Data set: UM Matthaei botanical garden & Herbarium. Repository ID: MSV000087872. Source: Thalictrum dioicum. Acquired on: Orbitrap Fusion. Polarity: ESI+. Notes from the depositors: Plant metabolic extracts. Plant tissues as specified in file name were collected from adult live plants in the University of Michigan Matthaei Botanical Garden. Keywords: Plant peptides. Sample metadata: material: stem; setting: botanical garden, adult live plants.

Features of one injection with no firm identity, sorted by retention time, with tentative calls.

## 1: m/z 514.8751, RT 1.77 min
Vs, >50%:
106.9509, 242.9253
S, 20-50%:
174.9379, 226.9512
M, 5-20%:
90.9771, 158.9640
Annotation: Reads as inorganic or metal-containing ion.

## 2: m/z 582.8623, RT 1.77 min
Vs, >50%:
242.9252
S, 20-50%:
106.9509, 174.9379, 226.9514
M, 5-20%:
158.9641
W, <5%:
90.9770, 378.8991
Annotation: Reads as inorganic or metal-containing ion.

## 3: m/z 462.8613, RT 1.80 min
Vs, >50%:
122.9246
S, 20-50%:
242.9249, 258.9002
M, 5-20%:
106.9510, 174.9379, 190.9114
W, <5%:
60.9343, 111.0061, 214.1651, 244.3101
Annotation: Reads as inorganic or metal-containing ion.

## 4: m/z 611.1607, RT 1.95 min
Vs, >50%:
341.0651 [C18H13O7+], 395.0758, 425.0865, 443.0970 [C22H19O10+ loss of C5H12O6], 455.0969, 473.1074 [C23H21O11+ loss of C4H10O5]
S, 20-50%:
353.0653 [C19H13O7+], 371.0755 [C19H15O8+], 437.0862, 497.1071 [C25H21O11+ loss of C2H10O5]
Annotation: Ion formula C27H31O16+; adduct and structure open.

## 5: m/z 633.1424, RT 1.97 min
Vs, >50%:
615.1326 [C27H28NaO15+ loss of H2O], 633.1397 [precursor]
S, 20-50%:
334.7859, 513.1013 [C23H22NaO12+ loss of C4H8O4], 525.0983, 597.1199
M, 5-20%:
82.9297, 334.7424, 495.0891 [C23H20NaO11+ loss of C4H10O5], 543.1106 [C24H24NaO13+ loss of C3H6O3]
Annotation: Likely kaempferol 3,7-di-O-glucoside, O=c1c(OC2OC(CO)C(O)C(O)C2O)c(-c2ccc(O)cc2)oc2cc(OC3OC(CO)C(O)C(O)C3O)cc(O)c12 or a close isomer (C27H30O16, [M+Na]+). This scan alone may not settle the call.
Candidates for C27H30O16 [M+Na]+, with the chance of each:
- kaempferol 3,7-di-O-glucoside, O=c1c(OC2OC(CO)C(O)C(O)C2O)c(-c2ccc(O)cc2)oc2cc(OC3OC(CO)C(O)C(O)C3O)cc(O)c12 0.19
- Cyanidin-3,5-di-O-glucoside, [O-]c1cc(-c2[o+]c3cc(O)cc(OC4OC(CO)C(O)C(O)C4O)c3cc2OC2OC(CO)C(O)C(O)C2O)ccc1O 0.09
- none of these 0.72

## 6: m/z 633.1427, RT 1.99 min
Vs, >50%:
615.1312 [C27H28NaO15+ loss of H2O], 633.1407 [precursor]
S, 20-50%:
334.7394, 495.0881
M, 5-20%:
334.7809, 423.1229, 513.1036 [C25H21O12+ loss of C2H9NaO4], 525.1017, 543.1091, 597.1223
Annotation: Tentatively Luteolin 6-C-glucoside 8-C-arabinoside, O=c1cc(-c2ccc(O)c(O)c2)oc2c(C3OC(CO)C(O)C(O)C3O)c(O)c(C3OC(CO)C(O)C(O)C3O)c(O)c12 or a related isomer (C27H30O16, [M+Na]+).
Candidates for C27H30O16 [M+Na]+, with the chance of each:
- Luteolin 6-C-glucoside 8-C-arabinoside, O=c1cc(-c2ccc(O)c(O)c2)oc2c(C3OC(CO)C(O)C(O)C3O)c(O)c(C3OC(CO)C(O)C(O)C3O)c(O)c12 0.50
- none of these 0.50

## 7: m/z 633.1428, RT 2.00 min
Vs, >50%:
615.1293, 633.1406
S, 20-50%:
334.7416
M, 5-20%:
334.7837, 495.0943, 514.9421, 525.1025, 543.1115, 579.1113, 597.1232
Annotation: Ion formula C27H30NaO16+; adduct and structure open. This scan alone may not settle the call.

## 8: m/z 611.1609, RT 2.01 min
Vs, >50%:
341.0650 [C18H13O7+], 395.0757, 425.0862, 443.0969 [C22H19O10+ loss of C5H12O6], 473.1075 [C23H21O11+ loss of C4H10O5]
S, 20-50%:
353.0653 [C19H13O7+], 407.0756, 437.0861, 455.0970, 497.1075 [C25H21O11+ loss of C2H10O5]
Annotation: Ion formula C27H31O16+; adduct and structure open.
